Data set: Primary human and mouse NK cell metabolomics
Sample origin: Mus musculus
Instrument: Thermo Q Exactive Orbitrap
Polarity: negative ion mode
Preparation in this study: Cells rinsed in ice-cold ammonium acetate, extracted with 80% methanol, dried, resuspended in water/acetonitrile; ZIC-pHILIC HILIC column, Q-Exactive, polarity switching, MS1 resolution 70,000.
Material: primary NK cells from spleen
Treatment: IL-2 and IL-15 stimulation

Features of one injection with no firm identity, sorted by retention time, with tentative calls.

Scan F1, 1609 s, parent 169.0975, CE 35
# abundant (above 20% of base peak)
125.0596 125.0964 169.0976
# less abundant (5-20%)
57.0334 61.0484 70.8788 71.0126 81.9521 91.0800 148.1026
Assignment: Candidate ion formulas, none certain: C8H13N2O2- 0.47. Fragments with one fitting formula: 71.0126 C3H3O2-, 57.0334 C3H5O-.

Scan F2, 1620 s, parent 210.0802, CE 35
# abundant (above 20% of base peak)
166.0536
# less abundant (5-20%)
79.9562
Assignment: Candidate ion formulas, none certain: C7H16NO4S- 0.74. The first would be C7H17NO4S as [M-H]-.

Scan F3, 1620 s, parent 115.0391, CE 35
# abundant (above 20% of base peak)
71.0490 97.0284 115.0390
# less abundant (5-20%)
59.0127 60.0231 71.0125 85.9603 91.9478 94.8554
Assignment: Likely formula C5H8O3 ([M-H]-, ion C5H7O3-). The spectrum may be mixed.
Structure candidates for C5H8O3 [M-H]-, most likely first: 5-oxopentanoate, O=CCCCC(=O)O (18%); Levulinic acid, CC(=O)CCC(=O)O (7%); 4-hydroxypent-2-enoic acid, CC(O)C=CC(=O)O (6%); 2-Methylacetoacetic acid, CC(=O)C(C)C(=O)O (4%); 5-hydroxypent-4-enoic acid, O=C(O)CCC=CO (in silico) (3%); something else (62%)
Peak assignments: 59.0127 C2H3O2-; 71.0125 C3H3O2-; 71.0490 C4H7O-; 97.0284 C5H5O2-; 115.0390 C5H7O3- (precursor)

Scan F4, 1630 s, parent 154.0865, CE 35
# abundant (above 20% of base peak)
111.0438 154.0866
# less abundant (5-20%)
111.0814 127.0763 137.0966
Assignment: Tentative composition C8H12NO2-.
Structure candidates for C8H13NO2 [M-H]-, most likely first: Arecoline, COC(=O)C1=CCCN(C)C1 (30%); something else (70%)
Peak assignments: 111.0438 C6H7O2-; 111.0814 C7H11O-; 127.0763 C7H11O2-; 154.0866 C8H12NO2- (precursor)

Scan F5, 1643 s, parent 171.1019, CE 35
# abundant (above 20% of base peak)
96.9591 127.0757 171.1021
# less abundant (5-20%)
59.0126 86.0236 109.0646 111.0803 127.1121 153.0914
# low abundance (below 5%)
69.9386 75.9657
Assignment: Tentative composition C9H15O3-. The spectrum may be mixed.
Peak assignments: 59.0126 C2H3O2-; 109.0646 C7H9O-; 111.0803 C7H11O-; 127.0757 C7H11O2-; 127.1121 C8H15O-; 153.0914 C9H13O2-; 171.1021 C9H15O3- (precursor)

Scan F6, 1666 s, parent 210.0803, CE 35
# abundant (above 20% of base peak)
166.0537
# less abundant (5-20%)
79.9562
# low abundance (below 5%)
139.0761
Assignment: Candidate ion formulas, none certain: C7H16NO4S- 0.60. The first would be C7H17NO4S as [M-H]-.

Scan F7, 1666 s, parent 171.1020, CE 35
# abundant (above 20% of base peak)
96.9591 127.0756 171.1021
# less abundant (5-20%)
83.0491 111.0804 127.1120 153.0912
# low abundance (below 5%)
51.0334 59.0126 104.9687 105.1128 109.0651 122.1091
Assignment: Tentative composition C9H15O3-. The spectrum may be mixed.
Peak assignments: 59.0126 C2H3O2-; 83.0491 C5H7O-; 109.0651 C7H9O-; 111.0804 C7H11O-; 127.0756 C7H11O2-; 127.1120 C8H15O-; 153.0912 C9H13O2-; 171.1021 C9H15O3- (precursor)

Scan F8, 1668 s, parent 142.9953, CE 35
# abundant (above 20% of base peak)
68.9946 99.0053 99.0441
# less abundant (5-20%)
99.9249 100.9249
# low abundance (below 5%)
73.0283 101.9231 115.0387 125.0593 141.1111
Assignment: Neutral losses: CO2 to 99.0053, C2H2O3 to 68.9946.

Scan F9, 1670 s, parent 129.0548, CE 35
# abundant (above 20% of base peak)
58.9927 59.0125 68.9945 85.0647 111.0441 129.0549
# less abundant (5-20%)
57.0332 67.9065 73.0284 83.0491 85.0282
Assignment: Tentative composition C6H9O3-. The spectrum may be mixed.
Peak assignments: 57.0332 C3H5O-; 59.0125 C2H3O2-; 73.0284 C3H5O2-; 83.0491 C5H7O-; 85.0282 C4H5O2-; 85.0647 C5H9O-; 111.0441 C6H7O2-; 129.0549 C6H9O3- (precursor)
